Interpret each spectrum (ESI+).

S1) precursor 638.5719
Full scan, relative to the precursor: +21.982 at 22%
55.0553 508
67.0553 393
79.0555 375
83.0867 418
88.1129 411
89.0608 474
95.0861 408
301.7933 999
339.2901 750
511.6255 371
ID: Ion formula probably C39H76NO5+. Likely class: Glycerolipids. Eluted at 3.5 min. Energy setting: 40.
Peak formulas, by exact mass: 55.0553 C4H7+; 67.0553 C5H7+; 79.0555 C6H7+; 83.0867 C6H11+; 95.0861 C7H11+

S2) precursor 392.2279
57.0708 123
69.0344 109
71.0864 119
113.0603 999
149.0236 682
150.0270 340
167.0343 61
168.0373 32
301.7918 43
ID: [M+NH4]+ of C18H30O8, probably C=C(C)C(=O)OCCOCCOCCOCCOCCOC(=O)C(=C)C. The spectrum may be mixed. Eluted at 3.5 min. Energy setting: 40.
Structure candidates for C18H30O8 [M+NH4]+, most likely first: C=C(C)C(=O)OCCOCCOCCOCCOCCOC(=O)C(=C)C: 71%; not listed: 29%
Peak formulas, by exact mass: 57.0708 C4H9+; 69.0344 C4H5O+; 71.0864 C5H11+; 113.0603 C6H9O2+; 149.0236 C8H5O3+; 167.0343 C8H7O4+

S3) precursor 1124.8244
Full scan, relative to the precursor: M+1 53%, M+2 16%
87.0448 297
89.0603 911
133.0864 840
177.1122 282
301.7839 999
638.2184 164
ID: Ion C56H118NO20+, likely [M+NH4]+ of C56H114O20; structure open. A better scan would help confirm this. Eluted at 3.6 min. Energy setting: 40.
Structure candidates for C56H114O20 [M+NH4]+, most likely first: CCCCCCCCCCCCCCCCCCOCCOCCOCCOCCOCCOCCOCCOCCOCCOCCOCCOCCOCCOCCOCCOCCOCCOCCOCCO: 30%; not listed: 70%
Peak formulas, by exact mass: 87.0448 C4H7O2+; 89.0603 C4H9O2+; 133.0864 C6H13O3+

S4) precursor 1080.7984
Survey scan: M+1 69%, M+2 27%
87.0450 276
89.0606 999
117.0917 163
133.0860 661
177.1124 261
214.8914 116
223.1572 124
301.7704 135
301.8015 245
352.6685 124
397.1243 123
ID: Ion C54H114NO19+, likely [M+NH4]+ of C54H110O19; structure open. Likely class: Organooxygen compounds. Eluted at 3.6 min. Energy setting: 40.
Structure candidates for C54H110O19 [M+NH4]+, most likely first: CCCCCCCCCCCCCCCCCCOCCOCCOCCOCCOCCOCCOCCOCCOCCOCCOCCOCCOCCOCCOCCOCCOCCOCCO: 48%; not listed: 52%
Peak formulas, by exact mass: 87.0450 C4H7O2+; 89.0606 C4H9O2+; 117.0917 C6H13O2+; 133.0860 C6H13O3+; 177.1124 C8H17O4+; 223.1572 C13H21NO2+•

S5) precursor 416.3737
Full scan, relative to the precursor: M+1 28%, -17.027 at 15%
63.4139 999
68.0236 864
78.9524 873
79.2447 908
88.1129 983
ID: Ion formula probably C24H50NO4+. Some main peaks are unassigned, so the spectrum may be mixed. Eluted at 3.6 min. Energy setting: 40.

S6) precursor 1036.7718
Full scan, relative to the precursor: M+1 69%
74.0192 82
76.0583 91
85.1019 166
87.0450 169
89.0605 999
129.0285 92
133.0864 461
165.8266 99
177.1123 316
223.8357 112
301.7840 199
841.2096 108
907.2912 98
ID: By mass alone: 133.0864 C6H13O3+, 89.0605 C4H9O2+, 87.0450 C4H7O2+, 85.1019 C6H13+. Formula: undetermined. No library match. Eluted at 3.6 min. Energy setting: 40.

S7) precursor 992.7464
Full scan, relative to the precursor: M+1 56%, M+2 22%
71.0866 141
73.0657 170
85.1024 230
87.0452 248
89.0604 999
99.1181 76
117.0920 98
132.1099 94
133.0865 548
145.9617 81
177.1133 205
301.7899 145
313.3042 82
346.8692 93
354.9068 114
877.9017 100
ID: Ion C50H106NO17+, likely [M+NH4]+ of C50H102O17; structure open. Eluted at 3.6 min. Energy setting: 40.
Structure candidates for C50H102O17 [M+NH4]+, most likely first: CCCCCCCCCCCCCCCCCCOCCOCCOCCOCCOCCOCCOCCOCCOCCOCCOCCOCCOCCOCCOCCOCCO: 52%; CC(C)CCCCCCCCCCCCCCCOCCOCCOCCOCCOCCOCCOCCOCCOCCOCCOCCOCCOCCOCCOCCOCCO: 4%; not listed: 44%
Peak formulas, by exact mass: 71.0866 C5H11+; 73.0657 C4H9O+; 85.1024 C6H13+; 87.0452 C4H7O2+; 89.0604 C4H9O2+; 99.1181 C7H15+; 117.0920 C6H13O2+; 133.0865 C6H13O3+; 177.1133 C8H17O4+

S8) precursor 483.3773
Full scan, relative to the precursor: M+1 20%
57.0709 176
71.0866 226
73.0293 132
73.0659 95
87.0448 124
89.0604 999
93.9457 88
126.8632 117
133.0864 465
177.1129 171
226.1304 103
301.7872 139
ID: Reads as multiply charged ion. This ion alone may not settle the call. Eluted at 3.6 min. Energy setting: 40.

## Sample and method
Mass spectrometer: Thermo Q Exactive HF hybrid Orbitrap
Run type: blank
Title: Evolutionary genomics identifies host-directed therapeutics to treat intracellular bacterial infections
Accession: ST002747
